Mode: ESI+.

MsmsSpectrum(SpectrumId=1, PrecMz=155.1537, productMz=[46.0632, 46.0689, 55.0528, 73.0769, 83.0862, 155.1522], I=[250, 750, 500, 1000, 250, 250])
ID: Tentative composition C9H19N2+. Likely class: Organonitrogen compounds. tR 2.5 min.
Chance of each structure for C9H18N2 [M+H]+: 0.12 N-(2-iminopropyl)cyclohexanamine, CC(=N)CNC1CCCCC1; 0.03 N-cyclohexyl-N,N'-dimethylmethanimidamide, CN=CN(C)C1CCCCC1; 0.85 not listed
Peaks: 83.0862 = C6H11+ (C3H8N2 lost); 73.0769 = C3H9N2+ (C6H10 lost); 55.0528 = C4H7+

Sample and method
Sample origin: Homo sapiens
Instrument: ABI Sciex 6600 TripleTOF
Study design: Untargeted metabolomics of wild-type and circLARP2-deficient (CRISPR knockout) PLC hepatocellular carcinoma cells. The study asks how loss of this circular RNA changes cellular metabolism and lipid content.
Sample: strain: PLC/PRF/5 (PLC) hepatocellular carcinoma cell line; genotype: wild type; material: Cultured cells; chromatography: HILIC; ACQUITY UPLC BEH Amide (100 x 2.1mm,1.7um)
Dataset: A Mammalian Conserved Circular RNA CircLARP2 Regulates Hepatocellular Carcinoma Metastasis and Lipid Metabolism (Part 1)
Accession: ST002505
